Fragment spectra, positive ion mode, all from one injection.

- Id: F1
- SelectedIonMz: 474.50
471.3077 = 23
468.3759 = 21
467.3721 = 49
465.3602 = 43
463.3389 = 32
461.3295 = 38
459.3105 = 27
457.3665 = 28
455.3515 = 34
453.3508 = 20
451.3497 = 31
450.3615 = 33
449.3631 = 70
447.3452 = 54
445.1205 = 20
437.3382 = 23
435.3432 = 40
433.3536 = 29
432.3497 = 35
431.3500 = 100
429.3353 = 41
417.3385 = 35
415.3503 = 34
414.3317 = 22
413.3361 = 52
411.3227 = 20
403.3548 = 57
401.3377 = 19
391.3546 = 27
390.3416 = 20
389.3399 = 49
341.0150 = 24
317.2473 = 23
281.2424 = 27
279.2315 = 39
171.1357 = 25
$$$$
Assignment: Likely siloxane background ion. This scan alone may not settle the call. Retention time: 20.9 min.

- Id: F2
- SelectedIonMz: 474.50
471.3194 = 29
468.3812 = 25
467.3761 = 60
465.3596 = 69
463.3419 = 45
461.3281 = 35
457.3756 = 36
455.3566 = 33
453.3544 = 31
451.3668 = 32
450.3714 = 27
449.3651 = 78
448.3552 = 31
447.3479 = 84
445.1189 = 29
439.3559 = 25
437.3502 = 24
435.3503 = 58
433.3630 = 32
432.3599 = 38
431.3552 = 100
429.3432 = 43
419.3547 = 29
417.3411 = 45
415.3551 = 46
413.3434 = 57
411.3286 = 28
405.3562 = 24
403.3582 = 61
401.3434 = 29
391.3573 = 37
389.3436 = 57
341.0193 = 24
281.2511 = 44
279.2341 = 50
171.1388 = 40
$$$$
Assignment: Likely siloxane background ion. This scan alone may not settle the call. Retention time: 20.9 min.

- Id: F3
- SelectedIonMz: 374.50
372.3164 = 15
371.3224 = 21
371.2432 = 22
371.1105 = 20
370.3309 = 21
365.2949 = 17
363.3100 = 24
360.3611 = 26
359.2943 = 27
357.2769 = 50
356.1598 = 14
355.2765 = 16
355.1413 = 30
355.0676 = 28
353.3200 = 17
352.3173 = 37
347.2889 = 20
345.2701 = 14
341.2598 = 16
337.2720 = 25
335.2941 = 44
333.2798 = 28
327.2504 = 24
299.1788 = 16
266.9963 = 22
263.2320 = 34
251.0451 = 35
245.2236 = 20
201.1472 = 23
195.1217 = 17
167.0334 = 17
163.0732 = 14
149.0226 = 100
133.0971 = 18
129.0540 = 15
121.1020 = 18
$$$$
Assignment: Likely siloxane background ion. This scan alone may not settle the call. Retention time: 20.9 min.

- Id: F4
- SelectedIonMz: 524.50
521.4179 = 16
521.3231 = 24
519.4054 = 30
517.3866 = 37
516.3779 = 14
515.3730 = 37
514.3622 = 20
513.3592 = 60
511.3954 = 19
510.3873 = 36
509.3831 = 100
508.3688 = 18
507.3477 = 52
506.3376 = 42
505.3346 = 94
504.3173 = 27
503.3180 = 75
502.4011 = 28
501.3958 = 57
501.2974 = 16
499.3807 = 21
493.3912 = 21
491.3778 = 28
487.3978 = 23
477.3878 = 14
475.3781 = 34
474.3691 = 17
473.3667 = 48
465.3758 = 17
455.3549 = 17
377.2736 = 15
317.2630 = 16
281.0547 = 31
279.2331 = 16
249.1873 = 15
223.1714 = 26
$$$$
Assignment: Likely siloxane background ion. This scan alone may not settle the call. Retention time: 20.9 min.

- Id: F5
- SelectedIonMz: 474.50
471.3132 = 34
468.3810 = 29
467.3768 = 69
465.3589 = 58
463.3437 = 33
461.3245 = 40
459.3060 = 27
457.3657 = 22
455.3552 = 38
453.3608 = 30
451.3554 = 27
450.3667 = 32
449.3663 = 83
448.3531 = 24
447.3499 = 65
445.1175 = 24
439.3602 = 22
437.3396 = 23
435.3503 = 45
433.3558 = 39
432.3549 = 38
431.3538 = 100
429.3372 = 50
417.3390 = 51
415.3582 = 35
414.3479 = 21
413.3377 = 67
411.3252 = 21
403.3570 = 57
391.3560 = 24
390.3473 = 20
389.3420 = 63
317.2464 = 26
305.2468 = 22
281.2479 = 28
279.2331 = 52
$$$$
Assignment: Likely siloxane background ion. This scan alone may not settle the call. Retention time: 20.9 min.

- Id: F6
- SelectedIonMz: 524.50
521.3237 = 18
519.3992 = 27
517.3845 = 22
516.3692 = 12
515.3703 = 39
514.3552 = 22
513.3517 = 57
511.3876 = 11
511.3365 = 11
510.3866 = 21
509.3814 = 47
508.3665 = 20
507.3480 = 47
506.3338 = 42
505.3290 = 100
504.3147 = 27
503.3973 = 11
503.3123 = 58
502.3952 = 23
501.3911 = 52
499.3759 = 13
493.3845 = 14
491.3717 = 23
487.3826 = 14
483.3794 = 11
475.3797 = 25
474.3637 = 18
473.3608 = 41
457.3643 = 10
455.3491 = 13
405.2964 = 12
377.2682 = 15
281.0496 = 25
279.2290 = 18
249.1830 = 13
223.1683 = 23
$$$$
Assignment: Likely siloxane background ion. This scan alone may not settle the call. Retention time: 20.9 min.

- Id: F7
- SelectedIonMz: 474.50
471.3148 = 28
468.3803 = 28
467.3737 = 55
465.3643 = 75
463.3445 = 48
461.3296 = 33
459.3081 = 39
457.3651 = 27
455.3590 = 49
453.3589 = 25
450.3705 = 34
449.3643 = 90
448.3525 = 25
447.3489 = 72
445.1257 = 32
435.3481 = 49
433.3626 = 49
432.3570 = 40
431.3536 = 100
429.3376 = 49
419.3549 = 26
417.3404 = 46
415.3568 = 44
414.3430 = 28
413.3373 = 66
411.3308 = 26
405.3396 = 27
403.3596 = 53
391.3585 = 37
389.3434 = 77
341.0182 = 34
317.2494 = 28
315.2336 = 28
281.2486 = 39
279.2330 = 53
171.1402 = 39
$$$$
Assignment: Likely siloxane background ion. This scan alone may not settle the call. Retention time: 20.9 min.

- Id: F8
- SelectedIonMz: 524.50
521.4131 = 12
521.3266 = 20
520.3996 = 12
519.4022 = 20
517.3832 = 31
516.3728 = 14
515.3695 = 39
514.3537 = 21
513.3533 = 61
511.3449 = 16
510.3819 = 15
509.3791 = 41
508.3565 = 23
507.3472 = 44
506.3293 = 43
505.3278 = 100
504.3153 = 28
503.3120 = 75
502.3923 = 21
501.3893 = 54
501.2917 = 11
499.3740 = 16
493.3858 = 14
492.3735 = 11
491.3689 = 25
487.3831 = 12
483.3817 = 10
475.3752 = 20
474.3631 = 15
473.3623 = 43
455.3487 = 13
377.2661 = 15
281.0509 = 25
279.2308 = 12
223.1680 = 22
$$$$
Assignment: Likely siloxane background ion. This scan alone may not settle the call. Retention time: 20.9 min.

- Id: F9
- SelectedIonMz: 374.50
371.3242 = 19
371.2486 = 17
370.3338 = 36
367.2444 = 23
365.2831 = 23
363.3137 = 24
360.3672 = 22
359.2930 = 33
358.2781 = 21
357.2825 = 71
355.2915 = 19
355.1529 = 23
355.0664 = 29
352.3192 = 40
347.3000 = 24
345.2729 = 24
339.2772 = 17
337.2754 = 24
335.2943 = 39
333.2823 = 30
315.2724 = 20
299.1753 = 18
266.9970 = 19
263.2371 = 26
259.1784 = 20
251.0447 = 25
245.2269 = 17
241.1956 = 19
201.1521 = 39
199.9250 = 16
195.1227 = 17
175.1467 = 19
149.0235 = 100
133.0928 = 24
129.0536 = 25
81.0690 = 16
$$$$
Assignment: Likely siloxane background ion. This scan alone may not settle the call. Retention time: 20.9 min.

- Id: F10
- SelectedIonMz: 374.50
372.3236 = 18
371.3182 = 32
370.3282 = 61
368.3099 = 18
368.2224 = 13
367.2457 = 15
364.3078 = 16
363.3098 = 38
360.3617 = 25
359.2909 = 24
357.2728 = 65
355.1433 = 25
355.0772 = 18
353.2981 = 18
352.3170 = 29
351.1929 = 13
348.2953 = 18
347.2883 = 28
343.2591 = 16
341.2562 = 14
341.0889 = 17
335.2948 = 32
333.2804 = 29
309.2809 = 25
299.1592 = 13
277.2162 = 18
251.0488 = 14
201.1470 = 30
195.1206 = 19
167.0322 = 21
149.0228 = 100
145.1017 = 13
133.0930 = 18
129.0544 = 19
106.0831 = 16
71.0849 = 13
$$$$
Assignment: Likely siloxane background ion. This scan alone may not settle the call. Retention time: 20.9 min.

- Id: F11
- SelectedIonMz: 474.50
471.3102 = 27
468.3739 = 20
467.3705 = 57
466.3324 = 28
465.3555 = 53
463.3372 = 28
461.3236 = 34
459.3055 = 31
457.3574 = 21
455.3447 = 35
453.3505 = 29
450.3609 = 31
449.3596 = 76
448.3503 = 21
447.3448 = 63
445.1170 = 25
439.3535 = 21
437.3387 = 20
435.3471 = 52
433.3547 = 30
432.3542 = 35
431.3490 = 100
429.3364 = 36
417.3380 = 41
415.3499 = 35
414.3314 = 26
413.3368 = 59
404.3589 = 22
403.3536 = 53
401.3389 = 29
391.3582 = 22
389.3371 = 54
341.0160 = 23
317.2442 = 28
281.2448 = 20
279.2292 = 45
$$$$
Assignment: Likely siloxane background ion. This scan alone may not settle the call. Retention time: 20.9 min.

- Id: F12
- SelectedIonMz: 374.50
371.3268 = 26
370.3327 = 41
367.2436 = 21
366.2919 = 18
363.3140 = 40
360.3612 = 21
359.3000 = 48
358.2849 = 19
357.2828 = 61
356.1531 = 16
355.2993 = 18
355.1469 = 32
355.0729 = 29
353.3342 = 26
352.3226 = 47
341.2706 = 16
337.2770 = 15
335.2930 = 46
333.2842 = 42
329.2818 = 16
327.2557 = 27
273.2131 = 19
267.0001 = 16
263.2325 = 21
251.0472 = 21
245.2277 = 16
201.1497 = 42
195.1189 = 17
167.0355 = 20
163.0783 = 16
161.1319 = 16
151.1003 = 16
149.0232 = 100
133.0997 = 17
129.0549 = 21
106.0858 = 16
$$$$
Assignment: Likely siloxane background ion. This scan alone may not settle the call. Retention time: 20.9 min.

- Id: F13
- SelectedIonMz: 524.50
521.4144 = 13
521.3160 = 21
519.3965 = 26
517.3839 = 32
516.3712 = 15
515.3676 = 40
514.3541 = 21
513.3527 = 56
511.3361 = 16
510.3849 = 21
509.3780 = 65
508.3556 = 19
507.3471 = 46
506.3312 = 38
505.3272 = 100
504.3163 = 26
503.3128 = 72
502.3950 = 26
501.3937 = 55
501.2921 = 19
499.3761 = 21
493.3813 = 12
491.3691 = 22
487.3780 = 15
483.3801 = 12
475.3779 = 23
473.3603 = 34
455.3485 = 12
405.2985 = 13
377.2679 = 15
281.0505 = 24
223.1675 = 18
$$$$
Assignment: Likely siloxane background ion. This scan alone may not settle the call. Retention time: 20.9 min.

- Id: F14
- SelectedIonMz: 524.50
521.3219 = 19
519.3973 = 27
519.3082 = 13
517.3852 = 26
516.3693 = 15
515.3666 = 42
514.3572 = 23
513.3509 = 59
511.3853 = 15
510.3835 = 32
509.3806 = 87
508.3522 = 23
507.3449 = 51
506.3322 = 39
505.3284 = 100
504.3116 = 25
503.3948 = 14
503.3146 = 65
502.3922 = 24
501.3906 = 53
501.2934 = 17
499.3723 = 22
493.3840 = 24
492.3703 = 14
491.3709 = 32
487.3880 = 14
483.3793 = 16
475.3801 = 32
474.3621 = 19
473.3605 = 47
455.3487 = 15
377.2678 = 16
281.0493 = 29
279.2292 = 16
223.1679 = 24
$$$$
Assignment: Likely siloxane background ion. This scan alone may not settle the call. Retention time: 20.9 min.

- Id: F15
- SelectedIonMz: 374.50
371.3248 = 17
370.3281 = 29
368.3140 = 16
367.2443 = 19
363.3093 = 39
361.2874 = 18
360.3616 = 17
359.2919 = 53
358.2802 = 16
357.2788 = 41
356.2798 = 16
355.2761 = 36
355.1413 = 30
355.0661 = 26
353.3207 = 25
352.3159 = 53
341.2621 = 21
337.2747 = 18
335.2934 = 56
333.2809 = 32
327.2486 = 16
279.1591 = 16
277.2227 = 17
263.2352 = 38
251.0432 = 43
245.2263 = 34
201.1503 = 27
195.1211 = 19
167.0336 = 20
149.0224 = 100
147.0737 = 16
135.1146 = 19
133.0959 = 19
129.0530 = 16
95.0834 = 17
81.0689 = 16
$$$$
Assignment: Likely siloxane background ion. This scan alone may not settle the call. Retention time: 20.9 min.

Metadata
Sample origin: Homo sapiens
Mass spectrometer: TripleTOF 5600+
Method: SWATH positive mode
Material: serum
Clinical group: NASH with hepatocellular carcinoma
Project: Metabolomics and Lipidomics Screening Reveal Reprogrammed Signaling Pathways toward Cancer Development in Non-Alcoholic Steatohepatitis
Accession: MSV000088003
